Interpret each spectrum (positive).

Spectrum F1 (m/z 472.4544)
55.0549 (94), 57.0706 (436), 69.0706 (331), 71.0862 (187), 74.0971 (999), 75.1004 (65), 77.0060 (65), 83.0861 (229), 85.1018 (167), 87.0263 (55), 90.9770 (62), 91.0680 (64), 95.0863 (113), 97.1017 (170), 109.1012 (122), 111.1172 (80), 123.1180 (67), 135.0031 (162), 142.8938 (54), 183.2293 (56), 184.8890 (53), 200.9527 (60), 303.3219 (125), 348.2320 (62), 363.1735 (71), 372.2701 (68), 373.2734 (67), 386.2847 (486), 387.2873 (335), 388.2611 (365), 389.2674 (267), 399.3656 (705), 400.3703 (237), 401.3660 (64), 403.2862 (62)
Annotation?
Small ions: 111.1172 C8H15+, 109.1012 C8H13+, 97.1017 C7H13+, 85.1018 C6H13+, 83.0861 C6H11+, 74.0971 C4H12N+, 71.0862 C5H11+. Retention time: 11.8 min.

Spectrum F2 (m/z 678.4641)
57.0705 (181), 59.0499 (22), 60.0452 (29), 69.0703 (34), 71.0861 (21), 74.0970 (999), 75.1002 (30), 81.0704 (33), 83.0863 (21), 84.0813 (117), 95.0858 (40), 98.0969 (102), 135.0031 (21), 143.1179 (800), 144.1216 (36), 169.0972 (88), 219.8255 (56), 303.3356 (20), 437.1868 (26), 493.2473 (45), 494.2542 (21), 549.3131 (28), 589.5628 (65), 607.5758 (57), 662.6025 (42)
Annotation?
Small ions: 169.0972 C8H13N2O2+, 143.1179 C7H15N2O+, 98.0969 C6H12N+, 84.0813 C5H10N+, 74.0970 C4H12N+. Retention time: 11.7 min.

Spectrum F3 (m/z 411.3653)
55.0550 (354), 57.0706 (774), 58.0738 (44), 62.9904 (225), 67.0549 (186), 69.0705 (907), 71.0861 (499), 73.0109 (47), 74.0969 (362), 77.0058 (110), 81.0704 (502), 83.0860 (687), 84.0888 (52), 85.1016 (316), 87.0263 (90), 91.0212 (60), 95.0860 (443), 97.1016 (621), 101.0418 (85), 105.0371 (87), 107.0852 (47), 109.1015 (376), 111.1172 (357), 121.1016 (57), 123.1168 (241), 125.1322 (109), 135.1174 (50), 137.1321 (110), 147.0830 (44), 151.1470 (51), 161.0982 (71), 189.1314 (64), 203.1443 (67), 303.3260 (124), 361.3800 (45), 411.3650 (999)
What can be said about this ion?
Small ions: 135.1174 C10H15+, 123.1168 C9H15+, 121.1016 C9H13+, 111.1172 C8H15+, 109.1015 C8H13+, 97.1016 C7H13+, 95.0860 C7H11+, 85.1016 C6H13+, 83.0860 C6H11+, 81.0704 C6H9+, 74.0969 C4H12N+, 71.0861 C5H11+, 69.0705 C5H9+. Retention time: 11.8 min.

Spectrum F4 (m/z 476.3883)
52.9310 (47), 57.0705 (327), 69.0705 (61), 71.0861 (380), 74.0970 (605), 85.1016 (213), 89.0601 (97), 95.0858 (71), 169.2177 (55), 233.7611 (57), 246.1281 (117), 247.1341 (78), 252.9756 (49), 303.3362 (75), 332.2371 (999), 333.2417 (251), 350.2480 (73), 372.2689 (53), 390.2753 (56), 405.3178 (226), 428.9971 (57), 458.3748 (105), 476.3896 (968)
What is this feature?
Small ions: 95.0858 C7H11+, 89.0601 C4H9O2+, 85.1016 C6H13+, 74.0970 C4H12N+, 71.0861 C5H11+, 69.0705 C5H9+, 57.0705 C4H9+. Retention time: 11.6 min.

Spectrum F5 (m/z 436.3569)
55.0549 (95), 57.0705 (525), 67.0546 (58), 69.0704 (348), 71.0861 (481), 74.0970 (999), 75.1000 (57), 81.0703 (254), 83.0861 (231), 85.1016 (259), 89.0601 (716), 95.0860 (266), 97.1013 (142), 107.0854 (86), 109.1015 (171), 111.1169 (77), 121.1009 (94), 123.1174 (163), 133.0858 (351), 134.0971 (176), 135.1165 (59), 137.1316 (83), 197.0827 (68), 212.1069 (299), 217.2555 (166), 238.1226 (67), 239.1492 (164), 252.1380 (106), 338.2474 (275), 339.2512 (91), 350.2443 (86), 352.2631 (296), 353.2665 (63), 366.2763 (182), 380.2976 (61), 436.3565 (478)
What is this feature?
Ion formula probably C30H46NO+. Another ion of the same compound would help confirm this. (p = 0.69). Retention time: 11.9 min.
Fragment ions: 55.0549 C4H7+; 57.0705 C4H9+; 67.0546 C5H7+; 69.0704 C5H9+; 71.0861 C5H11+; 74.0970 C4H12N+; 81.0703 C6H9+; 83.0861 C6H11+; 85.1016 C6H13+; 95.0860 C7H11+; 97.1013 C7H13+; 107.0854 C8H11+; 109.1015 C8H13+; 111.1169 C8H15+; 121.1009 C9H13+; 123.1174 C9H15+; 134.0971 C9H12N+; 135.1165 C10H15+; 212.1069 C14H14NO+; 238.1226 C16H16NO+; 436.3565 precursor

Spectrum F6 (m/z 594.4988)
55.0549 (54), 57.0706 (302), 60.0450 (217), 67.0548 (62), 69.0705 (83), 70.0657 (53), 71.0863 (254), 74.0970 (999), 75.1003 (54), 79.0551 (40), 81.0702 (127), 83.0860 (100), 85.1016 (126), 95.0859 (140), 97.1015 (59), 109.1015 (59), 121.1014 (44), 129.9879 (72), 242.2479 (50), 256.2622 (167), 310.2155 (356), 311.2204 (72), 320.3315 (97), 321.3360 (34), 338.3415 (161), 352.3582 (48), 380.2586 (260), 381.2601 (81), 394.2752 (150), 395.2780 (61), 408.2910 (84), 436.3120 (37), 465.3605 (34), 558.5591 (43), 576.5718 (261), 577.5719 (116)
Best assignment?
Small ions: 109.1015 C8H13+, 97.1015 C7H13+, 95.0859 C7H11+, 85.1016 C6H13+, 83.0860 C6H11+, 81.0702 C6H9+, 74.0970 C4H12N+, 70.0657 C4H8N+, 69.0705 C5H9+, 67.0548 C5H7+, 60.0450 C2H6NO+. Retention time: 11.4 min.

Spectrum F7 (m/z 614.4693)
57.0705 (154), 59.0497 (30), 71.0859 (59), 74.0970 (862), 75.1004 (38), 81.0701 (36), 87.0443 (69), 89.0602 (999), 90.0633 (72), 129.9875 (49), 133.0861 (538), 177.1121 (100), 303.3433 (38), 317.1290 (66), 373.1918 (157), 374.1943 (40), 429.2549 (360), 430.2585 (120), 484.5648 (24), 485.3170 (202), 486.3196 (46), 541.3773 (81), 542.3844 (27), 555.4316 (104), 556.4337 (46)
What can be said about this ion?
Small ions: 133.0861 C6H13O3+, 89.0602 C4H9O2+, 87.0443 C4H7O2+, 74.0970 C4H12N+, 71.0859 C5H11+. Possible markers: 133.0861 (polyethylene glycol unit), 89.0602 (polyethylene glycol unit). Retention time: 11.4 min.

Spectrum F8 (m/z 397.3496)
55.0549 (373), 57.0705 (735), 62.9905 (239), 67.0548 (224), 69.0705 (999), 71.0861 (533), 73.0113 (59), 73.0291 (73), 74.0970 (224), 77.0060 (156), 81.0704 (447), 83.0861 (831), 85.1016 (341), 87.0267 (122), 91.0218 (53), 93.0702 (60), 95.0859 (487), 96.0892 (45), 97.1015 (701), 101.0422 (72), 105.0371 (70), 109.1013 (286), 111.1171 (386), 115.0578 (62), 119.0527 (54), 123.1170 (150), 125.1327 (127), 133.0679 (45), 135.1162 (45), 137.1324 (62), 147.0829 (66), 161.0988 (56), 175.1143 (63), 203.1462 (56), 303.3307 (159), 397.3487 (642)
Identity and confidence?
Small ions: 125.1327 C9H17+, 123.1170 C9H15+, 111.1171 C8H15+, 109.1013 C8H13+, 97.1015 C7H13+, 95.0859 C7H11+, 93.0702 C7H9+, 85.1016 C6H13+, 83.0861 C6H11+, 81.0704 C6H9+, 74.0970 C4H12N+, 71.0861 C5H11+, 69.0705 C5H9+, 67.0548 C5H7+. Retention time: 11.6 min.

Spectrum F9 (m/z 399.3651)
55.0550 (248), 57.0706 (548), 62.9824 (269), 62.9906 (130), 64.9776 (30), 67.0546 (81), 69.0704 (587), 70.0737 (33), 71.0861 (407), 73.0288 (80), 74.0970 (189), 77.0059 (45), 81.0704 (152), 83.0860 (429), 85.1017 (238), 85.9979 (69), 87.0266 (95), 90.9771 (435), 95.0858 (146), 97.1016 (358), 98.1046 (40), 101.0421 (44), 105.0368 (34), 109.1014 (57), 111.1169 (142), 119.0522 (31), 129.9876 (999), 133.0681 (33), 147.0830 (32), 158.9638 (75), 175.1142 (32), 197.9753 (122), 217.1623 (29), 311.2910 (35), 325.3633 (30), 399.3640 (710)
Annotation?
Small ions: 111.1169 C8H15+, 109.1014 C8H13+, 97.1016 C7H13+, 95.0858 C7H11+, 85.1017 C6H13+, 83.0860 C6H11+, 81.0704 C6H9+, 74.0970 C4H12N+, 73.0288 C3H5O2+, 71.0861 C5H11+, 69.0704 C5H9+, 67.0546 C5H7+. Retention time: 11.7 min.

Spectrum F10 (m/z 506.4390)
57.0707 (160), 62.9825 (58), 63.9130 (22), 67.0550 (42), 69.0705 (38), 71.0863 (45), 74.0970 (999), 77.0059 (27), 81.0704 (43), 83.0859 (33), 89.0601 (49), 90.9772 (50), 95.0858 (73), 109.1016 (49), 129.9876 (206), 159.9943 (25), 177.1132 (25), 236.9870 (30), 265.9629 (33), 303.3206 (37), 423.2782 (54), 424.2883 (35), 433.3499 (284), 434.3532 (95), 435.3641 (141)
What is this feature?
Small ions: 95.0858 C7H11+, 74.0970 C4H12N+. Retention time: 11.5 min.

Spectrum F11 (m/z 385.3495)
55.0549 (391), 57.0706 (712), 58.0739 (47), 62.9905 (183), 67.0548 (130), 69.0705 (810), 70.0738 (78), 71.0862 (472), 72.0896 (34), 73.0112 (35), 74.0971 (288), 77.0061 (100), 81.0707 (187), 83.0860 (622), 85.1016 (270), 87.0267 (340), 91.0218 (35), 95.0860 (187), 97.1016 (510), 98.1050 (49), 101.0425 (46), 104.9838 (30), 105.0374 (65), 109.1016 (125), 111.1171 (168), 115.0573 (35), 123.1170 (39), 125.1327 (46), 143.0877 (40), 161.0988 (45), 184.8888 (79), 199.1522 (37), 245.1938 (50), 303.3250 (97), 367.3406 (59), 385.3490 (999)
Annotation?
Small ions: 125.1327 C9H17+, 111.1171 C8H15+, 109.1016 C8H13+, 97.1016 C7H13+, 95.0860 C7H11+, 85.1016 C6H13+, 83.0860 C6H11+, 74.0971 C4H12N+, 71.0862 C5H11+, 69.0705 C5H9+, 67.0548 C5H7+. Retention time: 11.7 min.

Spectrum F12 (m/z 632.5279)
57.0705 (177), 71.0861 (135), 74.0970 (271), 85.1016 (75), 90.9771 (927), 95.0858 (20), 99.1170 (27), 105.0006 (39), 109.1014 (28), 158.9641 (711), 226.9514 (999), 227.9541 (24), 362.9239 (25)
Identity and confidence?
Small ions: 85.1016 C6H13+, 74.0970 C4H12N+, 71.0861 C5H11+. Retention time: 11.6 min.

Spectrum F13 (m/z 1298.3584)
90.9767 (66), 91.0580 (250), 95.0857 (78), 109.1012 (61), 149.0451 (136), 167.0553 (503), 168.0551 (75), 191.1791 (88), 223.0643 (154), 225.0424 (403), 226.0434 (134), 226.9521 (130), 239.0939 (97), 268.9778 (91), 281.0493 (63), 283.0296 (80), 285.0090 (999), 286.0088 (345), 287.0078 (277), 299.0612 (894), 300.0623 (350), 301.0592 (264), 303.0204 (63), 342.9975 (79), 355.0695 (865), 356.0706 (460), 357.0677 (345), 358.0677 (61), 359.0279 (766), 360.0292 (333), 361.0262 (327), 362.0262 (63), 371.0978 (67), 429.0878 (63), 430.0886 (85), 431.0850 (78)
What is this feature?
Reads as siloxane background ion. (p = 0.95). Retention time: 11.8 min.

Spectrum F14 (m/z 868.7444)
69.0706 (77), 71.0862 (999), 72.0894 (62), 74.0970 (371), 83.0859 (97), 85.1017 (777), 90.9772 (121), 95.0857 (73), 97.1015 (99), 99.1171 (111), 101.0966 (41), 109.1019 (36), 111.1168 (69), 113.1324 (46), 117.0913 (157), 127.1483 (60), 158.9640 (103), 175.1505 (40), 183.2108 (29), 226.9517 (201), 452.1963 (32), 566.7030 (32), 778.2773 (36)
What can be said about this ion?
Small ions: 127.1483 C9H19+, 117.0913 C6H13O2+, 111.1168 C8H15+, 99.1171 C7H15+, 97.1015 C7H13+, 95.0857 C7H11+, 85.1017 C6H13+, 83.0859 C6H11+, 74.0970 C4H12N+, 71.0862 C5H11+. Retention time: 11.4 min.

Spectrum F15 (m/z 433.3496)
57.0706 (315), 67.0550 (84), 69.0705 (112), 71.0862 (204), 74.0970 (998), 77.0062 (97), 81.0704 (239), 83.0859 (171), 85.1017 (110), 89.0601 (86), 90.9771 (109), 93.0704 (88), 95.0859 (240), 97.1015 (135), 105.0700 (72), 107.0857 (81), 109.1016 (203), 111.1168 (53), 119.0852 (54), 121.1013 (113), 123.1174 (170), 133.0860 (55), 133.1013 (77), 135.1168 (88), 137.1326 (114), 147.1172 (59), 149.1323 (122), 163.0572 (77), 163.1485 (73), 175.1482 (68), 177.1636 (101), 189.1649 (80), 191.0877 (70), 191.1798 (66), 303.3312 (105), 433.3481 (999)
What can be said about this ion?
Small ions: 163.1485 C12H19+, 147.1172 C11H15+, 137.1326 C10H17+, 135.1168 C10H15+, 133.1013 C10H13+, 133.0860 C6H13O3+, 123.1174 C9H15+, 121.1013 C9H13+, 111.1168 C8H15+, 109.1016 C8H13+, 107.0857 C8H11+, 105.0700 C8H9+, 97.1015 C7H13+, 95.0859 C7H11+, 93.0704 C7H9+, 89.0601 C4H9O2+, 85.1017 C6H13+, 83.0859 C6H11+, 81.0704 C6H9+, 74.0970 C4H12N+, 71.0862 C5H11+, 69.0705 C5H9+. Retention time: 11.5 min.

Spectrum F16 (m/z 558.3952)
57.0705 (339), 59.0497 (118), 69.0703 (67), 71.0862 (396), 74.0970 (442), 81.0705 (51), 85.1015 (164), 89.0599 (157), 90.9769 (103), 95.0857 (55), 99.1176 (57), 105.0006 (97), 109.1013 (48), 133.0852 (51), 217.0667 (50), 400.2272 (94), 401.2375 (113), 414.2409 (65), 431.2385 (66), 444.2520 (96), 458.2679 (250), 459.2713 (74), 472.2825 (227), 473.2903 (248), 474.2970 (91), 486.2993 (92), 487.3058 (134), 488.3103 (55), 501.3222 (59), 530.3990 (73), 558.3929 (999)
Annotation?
Small ions: 109.1013 C8H13+, 99.1176 C7H15+, 95.0857 C7H11+, 89.0599 C4H9O2+, 85.1015 C6H13+, 81.0705 C6H9+, 74.0970 C4H12N+, 71.0862 C5H11+, 69.0703 C5H9+, 59.0497 C3H7O+. Possible markers: 89.0599 (polyethylene glycol unit). Retention time: 11.4 min.

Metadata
Source given for the study: environmental samples
Acquired on: Q Exactive HF
Preparation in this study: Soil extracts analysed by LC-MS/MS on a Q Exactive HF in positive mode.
Run details: setting: forest; material: forest soil; method: positive mode LC-MS/MS, Q Exactive HF
Study: Tuebingen Forest Soil Meta-Metabolome
Repository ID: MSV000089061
